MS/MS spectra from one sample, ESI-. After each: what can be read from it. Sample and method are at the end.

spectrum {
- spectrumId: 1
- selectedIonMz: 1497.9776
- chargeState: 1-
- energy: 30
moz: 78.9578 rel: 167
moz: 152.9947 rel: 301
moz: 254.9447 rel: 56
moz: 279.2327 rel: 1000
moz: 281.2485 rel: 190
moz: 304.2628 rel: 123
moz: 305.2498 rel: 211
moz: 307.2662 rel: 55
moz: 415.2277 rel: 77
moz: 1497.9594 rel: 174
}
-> Tentatively the lipid CL 74:8 (C83H146O17P2, [M+Na-2H]-). This ion alone may not settle the call. (p = 0.69). It comes off at 8.6 min.
Peak assignments: 415.2277 C28H31O3-; 305.2498 C20H33O2-; 279.2327 C18H31O2-; 254.9447 C3H6NaO8P2-

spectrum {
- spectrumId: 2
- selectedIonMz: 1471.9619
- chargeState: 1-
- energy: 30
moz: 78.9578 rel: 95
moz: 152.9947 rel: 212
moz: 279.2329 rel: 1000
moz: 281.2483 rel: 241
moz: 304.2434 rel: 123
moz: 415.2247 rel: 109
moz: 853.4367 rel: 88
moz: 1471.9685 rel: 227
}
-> Ion formula probably C81H142NaO17P2-. This ion alone may not settle the call. (p = 0.70). It comes off at 8.6 min.
Peak assignments: 1471.9685 C81H142NaO17P2- precursor; 279.2329 C18H31O2-

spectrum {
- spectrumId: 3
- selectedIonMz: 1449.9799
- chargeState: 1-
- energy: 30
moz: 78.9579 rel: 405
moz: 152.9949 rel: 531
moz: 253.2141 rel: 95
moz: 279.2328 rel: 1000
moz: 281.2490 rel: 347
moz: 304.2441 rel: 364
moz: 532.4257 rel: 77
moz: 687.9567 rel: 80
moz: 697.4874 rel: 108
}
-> Ion formula probably C81H143O17P2-. (p = 0.54). It comes off at 8.7 min.
Peak assignments: 279.2328 C18H31O2-; 152.9949 C3H6O5P-

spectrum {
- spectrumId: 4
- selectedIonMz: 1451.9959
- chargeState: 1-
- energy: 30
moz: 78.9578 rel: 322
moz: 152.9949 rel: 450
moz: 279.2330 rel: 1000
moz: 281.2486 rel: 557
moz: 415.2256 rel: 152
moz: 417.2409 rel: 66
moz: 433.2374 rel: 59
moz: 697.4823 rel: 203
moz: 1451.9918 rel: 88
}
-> Ion formula probably C81H145O17P2-. (p = 0.66). It comes off at 8.8 min.
Peak assignments: 1451.9918 C81H145O17P2- precursor; 417.2409 C21H38O6P-; 415.2256 C21H36O6P-; 279.2330 C18H31O2-; 152.9949 C3H6O5P-

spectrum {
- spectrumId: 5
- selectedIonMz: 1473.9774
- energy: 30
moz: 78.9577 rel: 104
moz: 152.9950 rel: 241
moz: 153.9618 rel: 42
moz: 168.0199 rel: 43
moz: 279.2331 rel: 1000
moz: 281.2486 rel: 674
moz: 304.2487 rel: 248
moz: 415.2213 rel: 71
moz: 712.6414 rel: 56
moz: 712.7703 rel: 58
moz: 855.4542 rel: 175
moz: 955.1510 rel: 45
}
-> Ion formula probably C83H143O17P2-. (p = 0.64). It comes off at 8.8 min.
Peak assignments: 279.2331 C18H31O2-; 152.9950 C3H6O5P-

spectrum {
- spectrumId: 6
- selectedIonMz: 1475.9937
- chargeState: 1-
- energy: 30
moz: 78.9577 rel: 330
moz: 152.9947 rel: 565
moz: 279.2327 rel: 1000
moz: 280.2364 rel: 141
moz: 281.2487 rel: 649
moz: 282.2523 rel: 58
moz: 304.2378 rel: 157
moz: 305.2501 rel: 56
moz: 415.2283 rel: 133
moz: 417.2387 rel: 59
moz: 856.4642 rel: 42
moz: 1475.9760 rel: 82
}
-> Ion formula probably C83H145O17P2-. (p = 0.64). It comes off at 8.8 min.
Peak assignments: 415.2283 C28H31O3-; 279.2327 C18H31O2-

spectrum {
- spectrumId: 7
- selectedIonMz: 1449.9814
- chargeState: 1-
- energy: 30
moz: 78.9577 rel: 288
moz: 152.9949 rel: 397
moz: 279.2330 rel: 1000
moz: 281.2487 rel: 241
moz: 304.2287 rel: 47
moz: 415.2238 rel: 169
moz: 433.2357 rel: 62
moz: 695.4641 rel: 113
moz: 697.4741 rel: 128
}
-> Ion formula probably C81H143O17P2-. This scan alone may not settle the call. (p = 0.70). It comes off at 8.6 min.
Peak assignments: 433.2357 C21H38O7P-; 415.2238 C21H36O6P-; 279.2330 C18H31O2-; 152.9949 C3H6O5P-

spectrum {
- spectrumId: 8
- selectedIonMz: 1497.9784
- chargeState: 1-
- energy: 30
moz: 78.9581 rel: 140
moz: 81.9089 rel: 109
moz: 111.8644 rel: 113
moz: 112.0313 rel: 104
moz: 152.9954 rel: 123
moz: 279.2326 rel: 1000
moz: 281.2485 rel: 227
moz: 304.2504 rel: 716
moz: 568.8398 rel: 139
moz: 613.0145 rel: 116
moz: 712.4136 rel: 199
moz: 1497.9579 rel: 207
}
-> Tentatively the lipid CL 74:8 (C83H146O17P2, [M+Na-2H]-). This ion alone may not settle the call. (p = 0.69). It comes off at 8.7 min.
Peak assignments: 279.2326 C18H31O2-; 78.9581 O3P-

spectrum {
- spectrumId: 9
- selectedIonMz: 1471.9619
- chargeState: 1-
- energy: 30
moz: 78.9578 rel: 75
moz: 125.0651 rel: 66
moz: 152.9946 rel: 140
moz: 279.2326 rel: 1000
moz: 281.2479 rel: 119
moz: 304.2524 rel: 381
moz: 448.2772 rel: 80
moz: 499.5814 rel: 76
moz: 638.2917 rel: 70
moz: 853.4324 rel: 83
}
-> Ion formula probably C81H142NaO17P2-. This ion alone may not settle the call. (p = 0.70). It comes off at 8.6 min.
Peak assignments: 279.2326 C18H31O2-

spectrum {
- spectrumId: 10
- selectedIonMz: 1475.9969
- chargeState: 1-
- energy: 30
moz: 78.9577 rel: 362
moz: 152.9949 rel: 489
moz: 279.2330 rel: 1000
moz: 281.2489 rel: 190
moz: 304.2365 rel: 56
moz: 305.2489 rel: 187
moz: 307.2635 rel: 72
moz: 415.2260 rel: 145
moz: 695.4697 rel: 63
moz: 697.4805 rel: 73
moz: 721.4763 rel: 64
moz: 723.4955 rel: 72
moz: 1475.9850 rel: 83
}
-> Tentatively the lipid CL 74:8 (C83H146O17P2, [M-H]-). This scan alone may not settle the call. (p = 0.69). It comes off at 8.7 min.
Peak assignments: 1475.9850 C83H145O17P2- precursor; 307.2635 C20H35O2-; 305.2489 C20H33O2-; 279.2330 C18H31O2-; 152.9949 C3H6O5P-

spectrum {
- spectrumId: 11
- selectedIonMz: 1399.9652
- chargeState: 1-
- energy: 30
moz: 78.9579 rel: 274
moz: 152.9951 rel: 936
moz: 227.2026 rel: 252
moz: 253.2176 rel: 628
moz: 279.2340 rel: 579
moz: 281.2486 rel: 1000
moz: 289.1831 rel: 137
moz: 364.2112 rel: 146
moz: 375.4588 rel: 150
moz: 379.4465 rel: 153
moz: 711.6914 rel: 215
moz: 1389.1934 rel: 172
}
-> Ion formula probably C77H141O17P2-. (p = 0.71). It comes off at 8.7 min.
Peak assignments: 279.2340 C18H31O2-; 253.2176 C16H29O2-; 227.2026 C14H27O2-; 152.9951 C3H6O5P-

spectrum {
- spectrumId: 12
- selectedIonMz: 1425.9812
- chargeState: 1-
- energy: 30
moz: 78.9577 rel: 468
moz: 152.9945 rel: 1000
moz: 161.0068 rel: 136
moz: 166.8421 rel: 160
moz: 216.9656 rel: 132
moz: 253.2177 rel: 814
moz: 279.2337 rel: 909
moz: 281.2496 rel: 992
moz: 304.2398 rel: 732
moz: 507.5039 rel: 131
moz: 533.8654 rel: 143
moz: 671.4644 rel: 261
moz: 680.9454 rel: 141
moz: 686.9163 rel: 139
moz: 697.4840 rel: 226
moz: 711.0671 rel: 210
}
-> Ion formula probably C79H143O17P2-. This scan alone may not settle the call. (p = 0.73). It comes off at 8.7 min.
Peak assignments: 304.2398 C20H32O2-•; 279.2337 C18H31O2-; 253.2177 C16H29O2-

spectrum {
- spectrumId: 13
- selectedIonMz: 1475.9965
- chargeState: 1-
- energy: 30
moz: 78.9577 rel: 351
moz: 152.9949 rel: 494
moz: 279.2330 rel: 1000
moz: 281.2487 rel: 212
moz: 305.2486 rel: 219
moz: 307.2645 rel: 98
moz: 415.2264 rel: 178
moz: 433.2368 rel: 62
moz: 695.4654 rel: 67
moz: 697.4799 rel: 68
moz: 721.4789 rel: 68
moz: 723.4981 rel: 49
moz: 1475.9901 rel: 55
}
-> Tentatively the lipid CL 74:8 (C83H146O17P2, [M-H]-). This scan alone may not settle the call. (p = 0.69). It comes off at 8.6 min.
Peak assignments: 1475.9901 C83H145O17P2- precursor; 307.2645 C20H35O2-; 305.2486 C20H33O2-; 279.2330 C18H31O2-; 152.9949 C3H6O5P-

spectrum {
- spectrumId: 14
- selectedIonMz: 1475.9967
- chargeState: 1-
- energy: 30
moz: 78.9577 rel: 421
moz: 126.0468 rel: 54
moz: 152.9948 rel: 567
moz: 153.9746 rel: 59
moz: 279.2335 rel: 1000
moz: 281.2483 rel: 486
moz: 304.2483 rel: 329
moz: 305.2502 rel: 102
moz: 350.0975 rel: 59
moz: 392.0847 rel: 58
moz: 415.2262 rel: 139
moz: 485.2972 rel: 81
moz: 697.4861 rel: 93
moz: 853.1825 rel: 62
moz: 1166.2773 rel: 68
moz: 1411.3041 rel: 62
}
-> Tentatively the lipid CL 74:8 (C83H146O17P2, [M-H]-). This scan alone may not settle the call. (p = 0.69). It comes off at 8.7 min.
Peak assignments: 279.2335 C18H31O2-

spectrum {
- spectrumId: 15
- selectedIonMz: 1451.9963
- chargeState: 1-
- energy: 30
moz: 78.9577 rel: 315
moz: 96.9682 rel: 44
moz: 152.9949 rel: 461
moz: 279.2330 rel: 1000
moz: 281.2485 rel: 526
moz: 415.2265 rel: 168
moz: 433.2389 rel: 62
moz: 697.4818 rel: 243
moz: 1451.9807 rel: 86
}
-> Ion formula probably C81H145O17P2-. (p = 0.66). It comes off at 8.8 min.
Peak assignments: 1451.9807 C81H145O17P2- precursor; 433.2389 C28H33O4-; 279.2330 C18H31O2-; 152.9949 C3H6O5P-

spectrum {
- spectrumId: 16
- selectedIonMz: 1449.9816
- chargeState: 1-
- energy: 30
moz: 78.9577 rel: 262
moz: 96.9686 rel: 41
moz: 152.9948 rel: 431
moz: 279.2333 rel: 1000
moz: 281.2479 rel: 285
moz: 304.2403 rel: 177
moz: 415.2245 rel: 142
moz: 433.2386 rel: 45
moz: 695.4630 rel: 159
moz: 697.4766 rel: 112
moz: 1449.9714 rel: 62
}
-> Ion formula probably C81H143O17P2-. This scan alone may not settle the call. (p = 0.70). It comes off at 8.6 min.
Peak assignments: 1449.9714 C81H143O17P2- precursor; 433.2386 C28H33O4-; 415.2245 C21H36O6P-; 304.2403 C20H32O2-•; 279.2333 C18H31O2-; 152.9948 C3H6O5P-

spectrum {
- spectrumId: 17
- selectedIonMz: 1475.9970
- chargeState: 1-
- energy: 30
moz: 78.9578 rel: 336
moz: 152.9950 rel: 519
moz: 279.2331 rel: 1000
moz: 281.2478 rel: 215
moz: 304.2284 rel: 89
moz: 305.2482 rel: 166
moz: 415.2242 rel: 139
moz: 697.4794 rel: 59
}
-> Tentatively the lipid CL 74:8 (C83H146O17P2, [M-H]-). This scan alone may not settle the call. (p = 0.69). It comes off at 8.7 min.
Peak assignments: 415.2242 C21H36O6P-; 305.2482 C20H33O2-; 279.2331 C18H31O2-; 152.9950 C3H6O5P-

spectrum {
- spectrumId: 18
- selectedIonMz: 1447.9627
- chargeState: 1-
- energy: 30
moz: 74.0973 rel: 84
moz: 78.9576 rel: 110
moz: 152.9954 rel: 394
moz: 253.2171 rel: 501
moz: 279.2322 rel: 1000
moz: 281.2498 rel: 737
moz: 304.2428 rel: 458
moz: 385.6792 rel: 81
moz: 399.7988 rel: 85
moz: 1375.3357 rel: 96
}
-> Ion formula probably C79H142NaO17P2-. This ion alone may not settle the call. (p = 0.78). It comes off at 8.8 min.
Peak assignments: 279.2322 C18H31O2-; 253.2171 C16H29O2-

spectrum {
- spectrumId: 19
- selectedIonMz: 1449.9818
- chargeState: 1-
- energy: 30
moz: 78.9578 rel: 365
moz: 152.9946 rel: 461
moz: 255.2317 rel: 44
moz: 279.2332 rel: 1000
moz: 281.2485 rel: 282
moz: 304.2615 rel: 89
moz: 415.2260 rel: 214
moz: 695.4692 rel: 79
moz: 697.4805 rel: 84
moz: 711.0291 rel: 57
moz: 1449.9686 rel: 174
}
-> Ion formula probably C81H143O17P2-. This scan alone may not settle the call. (p = 0.70). It comes off at 8.7 min.
Peak assignments: 1449.9686 C81H143O17P2- precursor; 279.2332 C18H31O2-; 255.2317 C16H31O2-

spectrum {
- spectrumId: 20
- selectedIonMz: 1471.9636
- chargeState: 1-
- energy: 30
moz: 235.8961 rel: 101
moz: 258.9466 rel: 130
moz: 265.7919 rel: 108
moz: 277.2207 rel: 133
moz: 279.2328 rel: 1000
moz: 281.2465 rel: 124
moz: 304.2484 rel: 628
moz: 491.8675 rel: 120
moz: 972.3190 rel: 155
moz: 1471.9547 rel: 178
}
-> Ion formula probably C83H141O17P2-. It comes off at 8.7 min.

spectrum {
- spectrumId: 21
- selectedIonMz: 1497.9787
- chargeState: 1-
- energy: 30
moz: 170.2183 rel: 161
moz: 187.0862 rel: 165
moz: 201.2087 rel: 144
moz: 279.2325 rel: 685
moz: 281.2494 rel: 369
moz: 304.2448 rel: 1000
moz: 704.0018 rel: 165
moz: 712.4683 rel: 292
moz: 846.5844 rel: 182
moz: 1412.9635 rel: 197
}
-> Tentatively the lipid CL 74:8 (C83H146O17P2, [M+Na-2H]-). This ion alone may not settle the call. (p = 0.69). It comes off at 8.7 min.
Peak assignments: 279.2325 C18H31O2-

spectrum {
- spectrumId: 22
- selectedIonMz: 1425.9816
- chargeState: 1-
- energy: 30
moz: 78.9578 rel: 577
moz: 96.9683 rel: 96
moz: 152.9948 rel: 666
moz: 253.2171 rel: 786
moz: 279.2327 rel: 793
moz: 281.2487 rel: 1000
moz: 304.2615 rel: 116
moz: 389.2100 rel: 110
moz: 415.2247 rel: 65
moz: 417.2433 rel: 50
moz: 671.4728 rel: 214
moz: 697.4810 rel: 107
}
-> Ion formula probably C79H143O17P2-. (p = 0.69). It comes off at 8.7 min.
Peak assignments: 417.2433 C28H33O3-; 415.2247 C21H36O6P-; 389.2100 C19H34O6P-; 279.2327 C18H31O2-; 253.2171 C16H29O2-; 152.9948 C3H6O5P-

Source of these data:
Sample origin: Homo sapiens
Instrument: Thermo Q Exactive HF hybrid Orbitrap
Preparation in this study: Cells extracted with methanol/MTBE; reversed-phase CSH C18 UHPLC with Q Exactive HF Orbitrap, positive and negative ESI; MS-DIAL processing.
Run details: method: reversed phase C18, negative mode; time: 6 days; mass range: highmz; material: iPSC-derived cardiomyocytes; treatment: fatty acid supplementation; genotype: HADHA mutant
Study: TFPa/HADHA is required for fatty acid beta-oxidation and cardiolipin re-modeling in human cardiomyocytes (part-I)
